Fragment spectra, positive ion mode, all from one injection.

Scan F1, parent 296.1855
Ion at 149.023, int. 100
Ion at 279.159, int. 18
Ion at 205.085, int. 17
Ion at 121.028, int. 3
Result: [M+NH4]+ of C16H22O4; probably Dibutyl phthalate, CCCCOC(=O)c1ccccc1C(=O)OCCCC or a near isomer. Elutes at 9.9 min.
Peak formulas, by exact mass: 149.023 = C8H5O3+; 279.159 = C16H23O4+ (NH3 lost)
Structure candidates for C16H22O4 [M+NH4]+, most likely first: Dibutyl phthalate, CCCCOC(=O)c1ccccc1C(=O)OCCCC, p=45%; Diisobutyl phthalate, CC(C)COC(=O)c1ccccc1C(=O)OCC(C)C, p=3%; none of these, p=52%

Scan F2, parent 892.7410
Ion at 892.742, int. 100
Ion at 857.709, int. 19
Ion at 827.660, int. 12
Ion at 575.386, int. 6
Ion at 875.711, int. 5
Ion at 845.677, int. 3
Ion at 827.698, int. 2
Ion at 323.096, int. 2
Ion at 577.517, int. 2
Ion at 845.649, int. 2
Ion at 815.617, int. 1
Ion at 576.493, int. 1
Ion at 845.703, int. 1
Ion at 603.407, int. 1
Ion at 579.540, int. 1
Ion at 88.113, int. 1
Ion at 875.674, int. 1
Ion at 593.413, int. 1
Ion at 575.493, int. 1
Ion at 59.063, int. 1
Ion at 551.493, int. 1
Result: Best ion formula, uncertain: C57H98NO6+. The call may need more than this one scan. Elutes at 10.5 min.

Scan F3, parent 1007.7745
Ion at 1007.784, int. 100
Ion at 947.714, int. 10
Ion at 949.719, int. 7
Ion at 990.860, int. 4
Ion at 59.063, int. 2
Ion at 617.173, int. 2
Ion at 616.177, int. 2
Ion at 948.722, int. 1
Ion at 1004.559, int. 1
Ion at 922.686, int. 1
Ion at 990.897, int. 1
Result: Best ion formula, uncertain: C65H103N2O6+. Another ion of the same compound would help confirm this. Elutes at 9.8 min.
Peak formulas, by exact mass: 922.686 = C60H92NO6+ (C5H11N lost); 947.714 = C63H95O6+ (C2H8N2 lost); 948.722 = C63H96O6+•; 949.719 = C62H95NO6+•; 1007.784 = C65H103N2O6+ (precursor)

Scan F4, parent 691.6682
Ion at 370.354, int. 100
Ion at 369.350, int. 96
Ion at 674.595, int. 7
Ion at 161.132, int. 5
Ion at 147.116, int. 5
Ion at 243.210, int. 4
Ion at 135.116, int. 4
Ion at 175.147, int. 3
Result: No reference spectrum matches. Tentative formulas, best first: C44H87N2O3+ 0.10. By mass alone: 161.132 C12H17+. Elutes at 10.7 min.

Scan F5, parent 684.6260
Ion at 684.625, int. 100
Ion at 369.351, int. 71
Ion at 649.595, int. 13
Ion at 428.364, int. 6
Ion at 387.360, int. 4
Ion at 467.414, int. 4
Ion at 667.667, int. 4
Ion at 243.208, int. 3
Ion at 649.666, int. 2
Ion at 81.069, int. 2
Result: Likely formula C45H78O3 ([M+NH4]+, ion C45H82NO3+). Class: Steroids and steroid derivatives. Elutes at 10.0 min.
Peak formulas, by exact mass: 369.351 = C27H45+; 387.360 = C27H47O+; 649.595 = C45H77O2+ (H2O + NH3 lost); 684.625 = C45H82NO3+ (precursor)

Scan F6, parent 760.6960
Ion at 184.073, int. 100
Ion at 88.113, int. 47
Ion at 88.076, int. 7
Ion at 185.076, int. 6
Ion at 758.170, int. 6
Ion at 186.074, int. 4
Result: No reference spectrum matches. No confident formula. By mass alone: 88.113 C5H14N+, 88.076 C4H10NO+. Elutes at 10.7 min.

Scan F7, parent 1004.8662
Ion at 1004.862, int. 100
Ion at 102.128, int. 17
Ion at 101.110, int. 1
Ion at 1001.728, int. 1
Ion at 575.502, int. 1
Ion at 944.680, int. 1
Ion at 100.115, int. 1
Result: Best ion formula, uncertain: C63H115NNaO6+. Another ion of the same compound would help confirm this. Elutes at 10.1 min.
Peak formulas, by exact mass: 102.128 = C6H16N+; 1004.862 = C63H115NNaO6+ (precursor)

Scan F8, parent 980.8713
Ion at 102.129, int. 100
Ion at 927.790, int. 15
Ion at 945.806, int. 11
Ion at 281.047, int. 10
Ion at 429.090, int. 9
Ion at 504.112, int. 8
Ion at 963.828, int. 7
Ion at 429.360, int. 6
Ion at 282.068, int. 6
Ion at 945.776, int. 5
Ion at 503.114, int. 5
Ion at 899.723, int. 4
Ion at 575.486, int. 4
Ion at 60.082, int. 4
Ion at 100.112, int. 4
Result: Best ion formula, uncertain: C63H114NO6+. A better scan would help confirm this. Elutes at 10.1 min.

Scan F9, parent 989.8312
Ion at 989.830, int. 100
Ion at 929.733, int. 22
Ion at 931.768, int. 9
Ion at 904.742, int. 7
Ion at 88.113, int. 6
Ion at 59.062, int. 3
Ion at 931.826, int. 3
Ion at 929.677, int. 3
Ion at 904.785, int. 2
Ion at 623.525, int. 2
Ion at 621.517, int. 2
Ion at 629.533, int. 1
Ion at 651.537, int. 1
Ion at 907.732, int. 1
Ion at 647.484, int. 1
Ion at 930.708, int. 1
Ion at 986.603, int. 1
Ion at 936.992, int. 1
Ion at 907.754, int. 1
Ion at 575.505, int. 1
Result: Best ion formula, uncertain: C63H109N2O6+. Another ion of the same compound would help confirm this. Elutes at 10.4 min.

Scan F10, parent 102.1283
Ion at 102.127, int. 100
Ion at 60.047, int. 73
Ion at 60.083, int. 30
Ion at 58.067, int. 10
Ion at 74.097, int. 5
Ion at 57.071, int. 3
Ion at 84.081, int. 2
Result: Best ion formula, uncertain: C6H16N+. Elutes at 9.7 min.

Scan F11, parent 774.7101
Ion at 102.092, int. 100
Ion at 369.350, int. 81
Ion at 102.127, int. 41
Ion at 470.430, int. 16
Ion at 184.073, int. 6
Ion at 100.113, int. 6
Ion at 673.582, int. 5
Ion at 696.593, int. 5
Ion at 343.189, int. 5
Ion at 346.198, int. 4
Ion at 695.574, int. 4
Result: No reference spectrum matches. No confident formula. By mass alone: 102.127 C6H16N+, 102.092 C5H12NO+. Elutes at 10.6 min.

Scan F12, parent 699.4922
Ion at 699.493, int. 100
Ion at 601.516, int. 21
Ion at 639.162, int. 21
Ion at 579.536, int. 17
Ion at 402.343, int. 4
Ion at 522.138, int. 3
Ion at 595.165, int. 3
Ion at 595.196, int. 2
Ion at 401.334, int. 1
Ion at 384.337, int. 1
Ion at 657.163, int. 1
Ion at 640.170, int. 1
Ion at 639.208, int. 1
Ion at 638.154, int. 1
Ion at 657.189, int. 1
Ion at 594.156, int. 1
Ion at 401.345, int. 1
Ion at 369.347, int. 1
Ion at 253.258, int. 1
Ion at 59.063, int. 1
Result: Best ion formula, uncertain: C37H73NaO8P+. A better scan would help confirm this. Elutes at 9.8 min.

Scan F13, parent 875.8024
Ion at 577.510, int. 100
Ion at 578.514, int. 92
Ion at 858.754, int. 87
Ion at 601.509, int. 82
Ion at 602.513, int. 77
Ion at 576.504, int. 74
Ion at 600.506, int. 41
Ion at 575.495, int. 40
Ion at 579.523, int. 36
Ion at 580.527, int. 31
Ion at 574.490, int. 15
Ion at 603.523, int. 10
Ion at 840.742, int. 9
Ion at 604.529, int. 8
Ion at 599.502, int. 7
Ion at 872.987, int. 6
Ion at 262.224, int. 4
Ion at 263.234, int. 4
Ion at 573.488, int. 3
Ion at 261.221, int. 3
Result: Best ion formula, uncertain: C56H107O6+. Another ion of the same compound would help confirm this. Elutes at 10.3 min.

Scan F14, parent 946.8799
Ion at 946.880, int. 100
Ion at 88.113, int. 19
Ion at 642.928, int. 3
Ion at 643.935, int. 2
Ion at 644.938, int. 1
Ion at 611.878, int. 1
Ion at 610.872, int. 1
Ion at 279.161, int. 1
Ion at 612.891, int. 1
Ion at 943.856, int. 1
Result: Best ion formula, uncertain: C60H116NO6+. A better scan would help confirm this. Elutes at 10.7 min.

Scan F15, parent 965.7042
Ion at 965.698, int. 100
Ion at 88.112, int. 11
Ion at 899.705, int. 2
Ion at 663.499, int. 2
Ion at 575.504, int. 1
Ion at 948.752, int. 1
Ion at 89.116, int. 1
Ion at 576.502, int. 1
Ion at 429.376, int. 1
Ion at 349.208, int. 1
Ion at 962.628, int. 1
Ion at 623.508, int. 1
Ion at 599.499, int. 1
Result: Best ion formula, uncertain: C61H98KO6+. Another ion of the same compound would help confirm this. Elutes at 10.0 min.

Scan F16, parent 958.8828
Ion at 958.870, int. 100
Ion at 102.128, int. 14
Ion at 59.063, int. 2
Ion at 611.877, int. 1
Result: Best ion formula, uncertain: C61H116NO6+. Elutes at 10.5 min.

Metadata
Source: Mus musculus
Treatment: high-fat diet plus streptozotocin
Strain: C57BL/6
Time: 16 weeks of age
Material: plasma
Dataset: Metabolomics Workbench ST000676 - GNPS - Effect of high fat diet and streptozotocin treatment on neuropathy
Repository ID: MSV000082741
